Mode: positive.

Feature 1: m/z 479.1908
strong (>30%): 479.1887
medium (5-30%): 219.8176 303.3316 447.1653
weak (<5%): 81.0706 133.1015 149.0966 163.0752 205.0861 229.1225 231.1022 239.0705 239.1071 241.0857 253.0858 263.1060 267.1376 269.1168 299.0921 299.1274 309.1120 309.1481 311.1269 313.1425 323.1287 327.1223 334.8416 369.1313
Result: Neutral losses: CH4O to 447.1653, C6H12O6 to 299.1274. Small ions: 149.0966 C10H13O+, 133.1015 C10H13+, 81.0706 C6H9+. Formula: undetermined. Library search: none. RT 9.3 min.

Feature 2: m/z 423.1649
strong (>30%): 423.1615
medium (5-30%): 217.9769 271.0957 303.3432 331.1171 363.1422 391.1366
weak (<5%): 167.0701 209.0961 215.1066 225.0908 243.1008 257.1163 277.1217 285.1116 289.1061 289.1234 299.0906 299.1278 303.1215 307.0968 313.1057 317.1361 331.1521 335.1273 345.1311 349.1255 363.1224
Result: Formula: undetermined. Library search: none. RT 9.3 min.

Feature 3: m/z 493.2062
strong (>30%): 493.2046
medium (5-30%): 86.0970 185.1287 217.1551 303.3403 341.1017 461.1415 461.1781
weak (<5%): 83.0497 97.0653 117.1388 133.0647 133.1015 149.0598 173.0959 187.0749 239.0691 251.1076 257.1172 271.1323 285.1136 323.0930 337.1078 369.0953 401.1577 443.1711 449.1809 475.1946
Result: Small ions: 133.1015 C10H13+, 117.1388 C6H17N2+, 97.0653 C6H9O+, 86.0970 C5H12N+, 83.0497 C5H7O+. Formula: undetermined. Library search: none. RT 9.3 min.

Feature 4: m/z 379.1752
strong (>30%): 379.1738 [C20H27O7+ (precursor)]
medium (5-30%): 173.0962 [C12H13O+] 189.0908 [C12H13O2+ (loss of C8H14O5)] 201.0909 [C13H13O2+ (loss of C7H14O5)] 213.0911 [C14H13O2+ (loss of C6H14O5)] 213.1275 [C15H17O+ (loss of C5H10O6)] 227.1063 [C15H15O2+ (loss of C5H12O5)] 231.1024 [C14H15O3+ (loss of C6H12O4)] 241.0858 241.1226 [C16H17O2+ (loss of C4H10O5)] 245.1174 [C15H17O3+ (loss of C5H10O4)] 255.1015 259.0965 [C15H15O4+ (loss of C5H12O3)] 259.1326 [C16H19O3+ (loss of C4H8O4)] 273.1126 [C16H17O4+ (loss of C4H10O3)] 277.1223 [C19H17O2+ (loss of CH10O5)] 287.0905 287.1277 [C17H19O4+ (loss of C3H8O3)] 291.1219 291.1383 305.1012 305.1379 [C17H21O5+ (loss of C3H6O2)] 319.1172 [C17H19O6+ (loss of C3H8O)] 319.1337 319.1537 [C18H23O5+ (loss of C2H4O2)] 347.1084 347.1493 [C19H23O6+ (loss of CH4O)] 351.1590
Result: Ion C20H27O7+, likely [M+H]+ of C20H26O7; structure open. RT 9.3 min.

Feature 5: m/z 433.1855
strong (>30%): 433.1841 [C23H29O8+ (precursor)]
medium (5-30%): 239.1067 [C16H15O2+ (loss of C7H14O6)] 253.0865 [C16H13O3+ (loss of C7H16O5)] 253.1226 [C17H17O2+ (loss of C6H12O6)] 257.1171 [C16H17O3+ (loss of C7H12O5)] 267.1016 [C17H15O3+ (loss of C6H14O5)] 271.0964 [C16H15O4+ (loss of C7H14O4)] 281.1177 [C18H17O3+ (loss of C5H12O5)] 283.1322 295.1334 [C19H19O3+ (loss of C4H10O5)] 299.1282 [C18H19O4+ (loss of C5H10O4)] 303.3282 309.1127 313.1073 [C18H17O5+ (loss of C5H12O3)] 313.1435 [C19H21O4+ (loss of C4H8O4)] 323.1276 [C20H19O4+ (loss of C3H10O4)] 327.1226 [C19H19O5+ (loss of C4H10O3)] 327.1584 [C20H23O4+ (loss of C3H6O4)] 341.1019 341.1388 [C20H21O5+ (loss of C3H8O3)] 345.1335 [C19H21O6+ (loss of C4H8O2)] 355.1172 [C20H19O6+ (loss of C3H10O2)] 355.1540 [C21H23O5+ (loss of C2H6O3)] 373.1265 373.1638 387.1436 [C21H23O7+ (loss of C2H6O)] 401.1609 [C22H25O7+ (loss of CH4O)] 415.1748 [C23H27O7+ (loss of H2O)]
Result: Ion C23H29O8+, likely [M+H]+ of C23H28O8; structure open. RT 9.3 min.
Ranked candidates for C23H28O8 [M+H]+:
- Salvinorin A, COC(=O)C1CC(OC(C)=O)C(=O)C2C1(C)CCC1C(=O)OC(c3ccoc3)CC12C (0.16)
- not listed (0.84)

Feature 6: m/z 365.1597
strong (>30%): 365.1585 [C19H25O7+ (precursor)]
medium (5-30%): 175.0754 [C11H11O2+ (loss of C8H14O5)] 199.1118 [C14H15O+ (loss of C5H10O6)] 213.0909 [C14H13O2+ (loss of C5H12O5)] 217.0861 [C13H13O3+ (loss of C6H12O4)] 227.1062 [C15H15O2+ (loss of C4H10O5)] 231.1016 [C14H15O3+ (loss of C5H10O4)] 245.0812 [C14H13O4+ (loss of C5H12O3)] 245.1178 [C15H17O3+ (loss of C4H8O4)] 255.1024 [C16H15O3+ (loss of C3H10O4)] 259.0968 [C15H15O4+ (loss of C4H10O3)] 259.1335 [C16H19O3+ (loss of C3H6O4)] 263.1071 [C18H15O2+ (loss of CH10O5)] 273.1126 [C16H17O4+ (loss of C3H8O3)] 277.1227 287.0915 [C16H15O5+ (loss of C3H10O2)] 287.1279 [C17H19O4+ (loss of C2H6O3)] 291.1018 291.1225 [C16H19O5+ (loss of C3H6O2)] 291.1386 303.3440 305.1018 [C16H17O6+ (loss of C3H8O)] 305.1181 305.1383 [C17H21O5+ (loss of C2H4O2)] 305.1544 319.1368 333.1300 337.1446
Result: Ion C19H25O7+, likely [M+H]+ of C19H24O7; structure open. RT 9.3 min.

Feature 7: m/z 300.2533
strong (>30%): 114.1281 [C7H16N+ (loss of C10H18O3)] 186.1489 [C10H20NO2+ (loss of C7H14O)]
medium (5-30%): 100.1126 [C6H14N+] 144.0812 154.1228 [C9H16NO+ (loss of C8H18O2)] 184.1202 212.1154 218.2704 226.0952 226.1313 240.1103 240.1469 268.1053 272.1357 300.2534 [C17H34NO3+ (precursor)]
weak (<5%): 61.9058 62.8854 68.0689 83.1050 109.1015 120.1231 142.9997 185.0964 212.0896 226.0836 254.1612
Result: Ion formula probably C17H34NO3+. This scan alone may not settle the call. RT 9.3 min.

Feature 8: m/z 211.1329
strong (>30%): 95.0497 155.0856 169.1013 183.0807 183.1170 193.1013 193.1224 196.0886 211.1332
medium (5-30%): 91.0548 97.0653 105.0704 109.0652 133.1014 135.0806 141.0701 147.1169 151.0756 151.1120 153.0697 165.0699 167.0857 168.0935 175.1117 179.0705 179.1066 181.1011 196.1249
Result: Ion C12H19O3+, likely [M+H]+ of C12H18O3; structure open. RT 9.3 min.

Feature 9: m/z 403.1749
strong (>30%): 403.1747 [C22H27O7+ (precursor)]
medium (5-30%): 211.1118 [C15H15O+ (loss of C7H12O6)] 223.1119 [C16H15O+ (loss of C6H12O6)] 237.1269 [C17H17O+ (loss of C5H10O6)] 239.1068 [C16H15O2+ (loss of C6H12O5)] 241.1221 [C16H17O2+ (loss of C6H10O5)] 251.1066 [C17H15O2+ (loss of C5H12O5)] 255.1019 [C16H15O3+ (loss of C6H12O4)] 265.1221 [C18H17O2+ (loss of C4H10O5)] 269.0810 [C16H13O4+ (loss of C6H14O3)] 269.1172 [C17H17O3+ (loss of C5H10O4)] 283.0965 [C17H15O4+ (loss of C5H12O3)] 283.1326 [C18H19O3+ (loss of C4H8O4)] 297.1123 [C18H17O4+ (loss of C4H10O3)] 297.1486 [C19H21O3+ (loss of C3H6O4)] 311.0902 311.1274 [C19H19O4+ (loss of C3H8O3)] 315.1582 325.1074 [C19H17O5+ (loss of C3H10O2)] 325.1430 [C20H21O4+ (loss of C2H6O3)] 329.1369 343.1162 343.1526 357.1323 357.1687 371.1103 371.1495 [C21H23O6+ (loss of CH4O)] 385.1624
Result: Ion C22H27O7+, likely [M+H]+ of C22H26O7; structure open. RT 9.4 min.

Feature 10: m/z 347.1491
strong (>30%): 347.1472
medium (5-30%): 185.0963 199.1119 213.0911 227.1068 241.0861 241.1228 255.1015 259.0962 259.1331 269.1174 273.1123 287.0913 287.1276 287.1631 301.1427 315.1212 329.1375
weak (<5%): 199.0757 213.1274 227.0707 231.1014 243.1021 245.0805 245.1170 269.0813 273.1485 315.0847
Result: Neutral losses: C2H4O2 to 287.1276, C2H2O3 to 273.1485, C6H10O5 to 185.0963. Formula: undetermined. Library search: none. RT 9.4 min.

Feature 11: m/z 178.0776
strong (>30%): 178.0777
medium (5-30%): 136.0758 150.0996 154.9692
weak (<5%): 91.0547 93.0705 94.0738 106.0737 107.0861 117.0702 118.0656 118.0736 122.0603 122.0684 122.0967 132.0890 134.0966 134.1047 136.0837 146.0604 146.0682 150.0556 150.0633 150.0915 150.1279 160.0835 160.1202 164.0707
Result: Formula: undetermined. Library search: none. RT 9.4 min.

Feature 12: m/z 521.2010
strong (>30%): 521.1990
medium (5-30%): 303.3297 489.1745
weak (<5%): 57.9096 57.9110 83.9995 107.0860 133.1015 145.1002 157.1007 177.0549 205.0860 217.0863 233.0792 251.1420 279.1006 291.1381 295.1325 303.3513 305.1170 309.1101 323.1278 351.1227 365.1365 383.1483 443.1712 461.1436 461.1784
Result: Neutral losses: CH4O to 489.1745. Small ions: 133.1015 C10H13+, 107.0860 C8H11+. Formula: undetermined. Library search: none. RT 9.4 min.

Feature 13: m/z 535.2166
strong (>30%): 535.2161 [C27H35O11+ (precursor)]
medium (5-30%): 175.0757 [C11H11O2+] 303.3434 379.1533 475.1976 [C25H31O9+ (loss of C2H4O2)] 485.1801 [C26H29O9+ (loss of CH6O2)] 491.1877
weak (<5%): 81.0704 [C6H9+] 151.0757 [C9H11O2+] 155.0707 [C8H11O3+] 167.0703 [C9H11O3+] 173.0965 [C12H13O+] 177.0905 [C11H13O2+] 187.1118 [C13H15O+] 223.1104 251.1072 [C17H15O2+] 253.1232 [C17H17O2+] 281.1174 [C18H17O3+] 291.1021 [C19H15O3+] 293.1176 [C19H17O3+] 297.1128 [C18H17O4+] 337.1070 351.1224 365.1382 367.1542 [C22H23O5+ (loss of C5H12O6)] 491.2266 [C26H35O9+ (loss of CO2)] 503.1568 517.2072 [C27H33O10+ (loss of H2O)]
Result: Ion formula probably C27H35O11+. RT 9.4 min.

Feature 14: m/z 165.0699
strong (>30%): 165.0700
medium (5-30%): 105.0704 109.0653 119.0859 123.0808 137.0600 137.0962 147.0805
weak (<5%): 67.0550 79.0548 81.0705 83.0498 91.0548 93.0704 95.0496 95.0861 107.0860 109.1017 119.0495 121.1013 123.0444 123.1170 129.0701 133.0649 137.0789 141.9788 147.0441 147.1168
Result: Small ions: 91.0548 C7H7+. Formula: undetermined. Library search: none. RT 9.4 min.

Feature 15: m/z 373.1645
strong (>30%): 373.1644 [C21H25O6+ (precursor)]
medium (5-30%): 211.1117 [C15H15O+ (loss of C6H10O5)] 225.0909 [C15H13O2+ (loss of C6H12O4)] 225.1274 [C16H17O+ (loss of C5H8O5)] 239.1068 [C16H15O2+ (loss of C5H10O4)] 253.0860 [C16H13O3+ (loss of C5H12O3)] 253.1222 [C17H17O2+ (loss of C4H8O4)] 257.1176 [C16H17O3+ (loss of C5H8O3)] 267.1019 [C17H15O3+ (loss of C4H10O3)] 267.1380 [C18H19O2+ (loss of C3H6O4)] 271.1331 [C17H19O3+ (loss of C4H6O3)] 281.0809 281.1173 [C18H17O3+ (loss of C3H8O3)] 285.1120 [C17H17O4+ (loss of C4H8O2)] 285.1485 [C18H21O3+ (loss of C3H4O3)] 295.0969 [C18H15O4+ (loss of C3H10O2)] 295.1328 [C19H19O3+ (loss of C2H6O3)] 299.0917 [C17H15O5+ (loss of C4H10O)] 299.1282 [C18H19O4+ (loss of C3H6O2)] 313.1068 [C18H17O5+ (loss of C3H8O)] 313.1428 [C19H21O4+ (loss of C2H4O2)] 323.1280 [C20H19O4+ (loss of CH6O2)] 327.1231 [C19H19O5+ (loss of C2H6O)] 327.1591 [C20H23O4+ (loss of CH2O2)] 341.1008 341.1375 345.1327 [C19H21O6+ (loss of C2H4)] 355.1539 [C21H23O5+ (loss of H2O)]
Result: Ion formula probably C21H25O6+. RT 9.4 min.

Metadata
Listed for the study as a whole: Synechococcus, environmental samples
Instrument: Orbitrap QExactive HF
Study design: Interlaboratory comparison of LC-MS/MS analysis of marine dissolved organic matter and algal extracts. Samples include algal extract, a marine DOM mixture, and their mixtures at different ratios, with blanks and QC.
Preparation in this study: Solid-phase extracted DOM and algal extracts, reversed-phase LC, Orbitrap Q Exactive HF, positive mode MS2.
Sample metadata: material: mixture of algal extract and marine DOM
Study: DOM Interlab-LCMS 2021 - lab15
